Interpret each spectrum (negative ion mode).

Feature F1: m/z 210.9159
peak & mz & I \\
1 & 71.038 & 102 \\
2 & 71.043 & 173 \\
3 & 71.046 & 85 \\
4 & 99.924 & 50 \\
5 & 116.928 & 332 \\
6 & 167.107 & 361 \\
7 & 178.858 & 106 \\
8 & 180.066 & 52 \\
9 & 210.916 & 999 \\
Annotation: Reads as inorganic or metal-containing ion. A better scan would help confirm this. Confidence 0.78. RT 2.3 min. CE 21.5.

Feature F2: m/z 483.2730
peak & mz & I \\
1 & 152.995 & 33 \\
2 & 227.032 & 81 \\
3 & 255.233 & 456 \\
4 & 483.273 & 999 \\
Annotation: A weak lead: LPG 16:0, C22H45O9P, [M-H]-. Confidence 0.65. RT 2.3 min. CE 21.5.
Peak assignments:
  227.032: C6H12O7P-
  255.233: C16H31O2-
  483.273: C22H44O9P- (precursor)

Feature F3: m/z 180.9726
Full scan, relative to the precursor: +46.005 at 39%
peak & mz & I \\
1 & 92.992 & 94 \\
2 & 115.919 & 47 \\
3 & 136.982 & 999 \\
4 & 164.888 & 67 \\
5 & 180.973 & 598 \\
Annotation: Reads as inorganic or metal-containing ion. Confidence 0.80. RT 2.3 min. CE 21.5.

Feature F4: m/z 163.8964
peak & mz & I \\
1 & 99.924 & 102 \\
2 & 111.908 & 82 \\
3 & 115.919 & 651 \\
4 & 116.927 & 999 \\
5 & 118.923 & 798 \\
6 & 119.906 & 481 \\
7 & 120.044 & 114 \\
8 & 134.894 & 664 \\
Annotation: Reads as inorganic or metal-containing ion. Confidence 0.80. RT 2.3 min. CE 21.5.

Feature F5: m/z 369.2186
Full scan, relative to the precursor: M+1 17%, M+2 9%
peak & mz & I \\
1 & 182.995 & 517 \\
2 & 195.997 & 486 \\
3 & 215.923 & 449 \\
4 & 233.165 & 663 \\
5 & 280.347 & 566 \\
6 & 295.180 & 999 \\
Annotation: Best ion formula, uncertain: C22H29N2O3-. A better scan would help confirm this. RT 2.3 min. CE 21.5.

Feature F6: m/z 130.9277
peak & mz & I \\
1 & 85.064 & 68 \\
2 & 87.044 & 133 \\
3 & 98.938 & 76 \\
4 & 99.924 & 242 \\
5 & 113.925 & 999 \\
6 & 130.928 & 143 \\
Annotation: Reads as inorganic or metal-containing ion. Confidence 0.80. RT 2.3 min. CE 21.5.

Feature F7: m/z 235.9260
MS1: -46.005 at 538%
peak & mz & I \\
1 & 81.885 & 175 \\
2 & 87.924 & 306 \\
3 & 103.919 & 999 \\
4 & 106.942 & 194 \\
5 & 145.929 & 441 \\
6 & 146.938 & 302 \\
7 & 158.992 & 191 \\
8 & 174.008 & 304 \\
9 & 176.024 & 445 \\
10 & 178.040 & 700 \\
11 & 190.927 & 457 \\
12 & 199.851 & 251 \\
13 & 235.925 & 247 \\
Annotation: Reads as inorganic or metal-containing ion. Confidence 0.80. RT 2.3 min. CE 21.5.

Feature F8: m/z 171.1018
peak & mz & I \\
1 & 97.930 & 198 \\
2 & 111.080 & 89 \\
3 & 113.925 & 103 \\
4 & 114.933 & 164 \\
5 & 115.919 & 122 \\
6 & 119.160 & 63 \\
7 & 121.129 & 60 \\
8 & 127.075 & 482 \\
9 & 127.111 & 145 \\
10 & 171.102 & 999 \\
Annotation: Neutral losses: CO2 to 127.111, C2H4O2 to 111.080. No confident formula. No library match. RT 2.3 min. CE 21.5.

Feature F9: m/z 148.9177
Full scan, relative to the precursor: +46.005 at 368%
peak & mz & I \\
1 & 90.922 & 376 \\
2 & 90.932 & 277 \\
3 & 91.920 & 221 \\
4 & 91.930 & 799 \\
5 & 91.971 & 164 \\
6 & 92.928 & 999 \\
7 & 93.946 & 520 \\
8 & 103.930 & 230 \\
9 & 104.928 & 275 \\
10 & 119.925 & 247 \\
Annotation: Reads as inorganic or metal-containing ion. Confidence 0.80. RT 2.3 min. CE 21.5.

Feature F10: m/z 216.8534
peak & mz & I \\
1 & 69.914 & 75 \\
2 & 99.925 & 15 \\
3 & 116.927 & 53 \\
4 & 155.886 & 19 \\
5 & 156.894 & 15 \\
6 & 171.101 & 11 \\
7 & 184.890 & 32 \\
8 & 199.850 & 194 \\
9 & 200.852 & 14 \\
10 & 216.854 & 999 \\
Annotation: Reads as inorganic or metal-containing ion. Confidence 0.80. RT 2.3 min. CE 21.5.

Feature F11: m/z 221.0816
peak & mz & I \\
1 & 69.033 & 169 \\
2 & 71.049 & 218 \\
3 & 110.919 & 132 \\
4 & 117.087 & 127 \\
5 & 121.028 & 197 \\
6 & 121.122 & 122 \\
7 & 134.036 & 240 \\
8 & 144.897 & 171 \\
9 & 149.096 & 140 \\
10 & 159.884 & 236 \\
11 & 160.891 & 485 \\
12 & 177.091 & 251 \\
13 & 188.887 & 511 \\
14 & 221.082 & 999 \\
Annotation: Tentatively Monobutyl phthalate, CCCCOC(=O)c1ccccc1C(=O)O (C12H14O4, [M-H]-). RT 2.3 min. CE 21.5.

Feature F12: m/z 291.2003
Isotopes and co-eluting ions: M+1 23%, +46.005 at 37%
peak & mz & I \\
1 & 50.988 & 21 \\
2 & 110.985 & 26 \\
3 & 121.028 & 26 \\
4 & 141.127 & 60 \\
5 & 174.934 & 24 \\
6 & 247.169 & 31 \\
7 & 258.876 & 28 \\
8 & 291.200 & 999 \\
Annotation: Best ion formula, uncertain: C15H31O3S-. A better scan would help confirm this. RT 2.3 min. CE 21.5.

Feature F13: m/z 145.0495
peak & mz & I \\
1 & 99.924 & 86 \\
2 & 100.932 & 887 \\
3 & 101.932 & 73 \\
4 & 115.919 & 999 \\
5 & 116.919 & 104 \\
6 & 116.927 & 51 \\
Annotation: Reads as inorganic or metal-containing ion. Confidence 0.80. The spectrum may be mixed. RT 2.3 min. CE 21.5.

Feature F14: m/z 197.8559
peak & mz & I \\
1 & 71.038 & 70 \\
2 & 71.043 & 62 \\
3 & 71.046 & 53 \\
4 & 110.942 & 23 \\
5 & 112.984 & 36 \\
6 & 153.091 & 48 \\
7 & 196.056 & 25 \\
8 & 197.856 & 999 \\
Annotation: Reads as inorganic or metal-containing ion. A better scan would help confirm this. Confidence 0.78. RT 2.3 min. CE 21.5.

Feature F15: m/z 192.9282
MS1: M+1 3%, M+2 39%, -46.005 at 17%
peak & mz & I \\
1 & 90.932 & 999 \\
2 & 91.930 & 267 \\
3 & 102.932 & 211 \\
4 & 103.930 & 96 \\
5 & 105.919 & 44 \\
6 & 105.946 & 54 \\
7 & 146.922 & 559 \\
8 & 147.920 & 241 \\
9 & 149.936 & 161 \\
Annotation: Reads as inorganic or metal-containing ion. Confidence 0.80. RT 2.3 min. CE 21.5.

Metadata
Species: Solanum lycopersicum
Acquired on: Thermo Q Exactive Plus Orbitrap
Study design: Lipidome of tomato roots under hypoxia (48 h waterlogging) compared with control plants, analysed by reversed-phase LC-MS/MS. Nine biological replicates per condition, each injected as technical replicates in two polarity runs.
This injection: material: roots; method: C30 reversed phase, negative mode; extract: isopropanol/chloroform/methanol lipid extraction; treatment: control (no waterlogging); strain: Moneymaker
Study: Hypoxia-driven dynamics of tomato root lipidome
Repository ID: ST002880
